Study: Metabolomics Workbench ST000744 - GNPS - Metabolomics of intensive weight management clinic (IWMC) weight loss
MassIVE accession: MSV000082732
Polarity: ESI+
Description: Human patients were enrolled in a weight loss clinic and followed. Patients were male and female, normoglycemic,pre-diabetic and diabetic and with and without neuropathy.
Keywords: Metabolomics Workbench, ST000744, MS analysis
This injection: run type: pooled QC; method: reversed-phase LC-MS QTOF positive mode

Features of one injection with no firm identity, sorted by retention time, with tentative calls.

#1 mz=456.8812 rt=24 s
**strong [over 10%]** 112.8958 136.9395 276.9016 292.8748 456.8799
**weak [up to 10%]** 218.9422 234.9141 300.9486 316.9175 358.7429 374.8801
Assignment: Likely inorganic or metal-containing ion.

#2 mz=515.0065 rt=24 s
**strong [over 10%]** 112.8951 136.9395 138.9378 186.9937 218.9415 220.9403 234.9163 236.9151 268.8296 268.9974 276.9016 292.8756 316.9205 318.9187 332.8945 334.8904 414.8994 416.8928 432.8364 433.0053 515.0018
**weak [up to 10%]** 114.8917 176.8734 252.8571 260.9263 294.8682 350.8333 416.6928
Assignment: Likely inorganic or metal-containing ion.

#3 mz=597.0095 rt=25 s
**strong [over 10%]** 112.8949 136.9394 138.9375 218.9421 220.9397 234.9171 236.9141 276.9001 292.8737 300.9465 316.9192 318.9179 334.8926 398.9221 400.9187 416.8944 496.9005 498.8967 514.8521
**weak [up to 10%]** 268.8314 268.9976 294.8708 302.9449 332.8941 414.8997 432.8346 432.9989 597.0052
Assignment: Likely inorganic or metal-containing ion.

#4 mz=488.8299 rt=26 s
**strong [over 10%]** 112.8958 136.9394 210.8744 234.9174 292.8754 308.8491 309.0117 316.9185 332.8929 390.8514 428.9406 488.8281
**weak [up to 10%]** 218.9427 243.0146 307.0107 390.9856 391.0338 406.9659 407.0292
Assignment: Likely inorganic or metal-containing ion.

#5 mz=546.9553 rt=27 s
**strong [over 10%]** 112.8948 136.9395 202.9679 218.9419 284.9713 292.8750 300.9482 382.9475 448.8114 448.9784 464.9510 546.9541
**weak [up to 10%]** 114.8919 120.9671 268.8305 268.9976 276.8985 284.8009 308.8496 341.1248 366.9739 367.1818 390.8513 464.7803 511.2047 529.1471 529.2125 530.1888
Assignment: Likely inorganic or metal-containing ion.

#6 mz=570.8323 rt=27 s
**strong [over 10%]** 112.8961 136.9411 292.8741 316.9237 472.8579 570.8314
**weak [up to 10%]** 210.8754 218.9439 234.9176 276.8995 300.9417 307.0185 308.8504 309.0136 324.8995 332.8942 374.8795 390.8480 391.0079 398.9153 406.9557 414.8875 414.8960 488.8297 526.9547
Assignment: Likely inorganic or metal-containing ion.

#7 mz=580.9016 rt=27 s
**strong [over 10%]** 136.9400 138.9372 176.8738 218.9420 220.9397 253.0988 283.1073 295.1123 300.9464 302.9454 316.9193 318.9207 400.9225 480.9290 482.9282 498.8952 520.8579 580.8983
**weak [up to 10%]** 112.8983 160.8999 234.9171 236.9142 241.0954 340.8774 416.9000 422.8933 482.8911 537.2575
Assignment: Likely inorganic or metal-containing ion.

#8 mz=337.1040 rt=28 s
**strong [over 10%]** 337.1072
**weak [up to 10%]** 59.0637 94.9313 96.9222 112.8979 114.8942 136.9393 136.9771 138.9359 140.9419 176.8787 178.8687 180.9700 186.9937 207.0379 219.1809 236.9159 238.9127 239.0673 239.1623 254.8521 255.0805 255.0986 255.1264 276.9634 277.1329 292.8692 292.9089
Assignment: Ion formula probably C18H18NaO5+. This ion alone may not settle the call.

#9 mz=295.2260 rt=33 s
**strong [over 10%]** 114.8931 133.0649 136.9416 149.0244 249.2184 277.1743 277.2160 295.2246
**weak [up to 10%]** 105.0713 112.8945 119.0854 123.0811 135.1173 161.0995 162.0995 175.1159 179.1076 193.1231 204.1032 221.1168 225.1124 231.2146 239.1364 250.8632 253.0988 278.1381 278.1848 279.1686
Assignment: C18H31O3+; most likely C18H30O3 as [M+H]+. No structure assigned.
Fragment ions: m/z 295.2246 precursor; m/z 277.2160 C18H29O2+ loss of H2O; m/z 193.1231 C12H17O2+ loss of C6H14O; m/z 179.1076 C11H15O2+ loss of C7H16O; m/z 135.1173 C10H15+ loss of C8H16O3; m/z 133.0649 C9H9O+ loss of C9H22O2; m/z 123.0811 C8H11O+ loss of C10H20O2; m/z 119.0854 C9H11+ loss of C9H20O3

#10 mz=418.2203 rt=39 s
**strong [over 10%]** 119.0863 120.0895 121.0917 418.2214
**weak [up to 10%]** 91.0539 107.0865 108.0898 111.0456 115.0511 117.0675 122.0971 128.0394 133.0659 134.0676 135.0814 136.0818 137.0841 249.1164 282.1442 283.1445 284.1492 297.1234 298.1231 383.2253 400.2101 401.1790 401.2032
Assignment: By mass alone: 135.0814 C9H11O+, 119.0863 C9H11+. Formula: undetermined. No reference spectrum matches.

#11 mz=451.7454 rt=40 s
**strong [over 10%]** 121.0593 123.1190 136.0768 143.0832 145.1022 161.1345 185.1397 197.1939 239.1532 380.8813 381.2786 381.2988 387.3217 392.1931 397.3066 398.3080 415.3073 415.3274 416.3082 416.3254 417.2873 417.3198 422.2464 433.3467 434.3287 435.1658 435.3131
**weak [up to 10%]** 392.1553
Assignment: By mass alone: 145.1022 C11H13+, 136.0768 C8H10NO+. Formula: undetermined. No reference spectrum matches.

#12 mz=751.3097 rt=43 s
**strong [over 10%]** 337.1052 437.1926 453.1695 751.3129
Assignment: Ranked ion formulas (unconfirmed): C44H47O11+ 0.12. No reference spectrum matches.

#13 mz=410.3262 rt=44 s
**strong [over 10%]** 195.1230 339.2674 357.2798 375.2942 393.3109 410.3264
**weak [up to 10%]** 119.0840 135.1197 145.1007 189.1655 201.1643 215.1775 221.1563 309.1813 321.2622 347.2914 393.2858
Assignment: Ion formula probably C24H44NO4+. This spectrum alone may not be enough to confirm it.
Fragment ions: m/z 410.3264 precursor; m/z 357.2798 C24H37O2+ loss of 2 H2O + NH3; m/z 339.2674 C24H35O+ loss of H9NO3

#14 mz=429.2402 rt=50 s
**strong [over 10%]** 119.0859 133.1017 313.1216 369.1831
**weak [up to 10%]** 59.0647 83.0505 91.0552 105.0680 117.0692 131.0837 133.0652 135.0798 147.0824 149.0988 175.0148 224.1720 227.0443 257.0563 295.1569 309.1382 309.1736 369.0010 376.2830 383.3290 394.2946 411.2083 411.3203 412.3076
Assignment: By mass alone: 133.1017 C10H13+, 119.0859 C9H11+. Ranked ion formulas (unconfirmed): C21H37N2O5S+ 0.09. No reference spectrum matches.

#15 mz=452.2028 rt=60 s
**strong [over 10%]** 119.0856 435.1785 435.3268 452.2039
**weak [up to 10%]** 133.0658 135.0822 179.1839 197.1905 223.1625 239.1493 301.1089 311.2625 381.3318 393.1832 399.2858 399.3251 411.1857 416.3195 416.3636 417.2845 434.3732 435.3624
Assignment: Losses from the precursor: NH3 to 435.1785. Ranked ion formulas (unconfirmed): C21H30N3O8+ 0.52. Under C21H30N3O8+: fragments: 435.1785 C21H27N2O8+, 239.1493 C10H23O6+, 197.1905 C13H25O+, 119.0856 C9H11+. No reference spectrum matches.
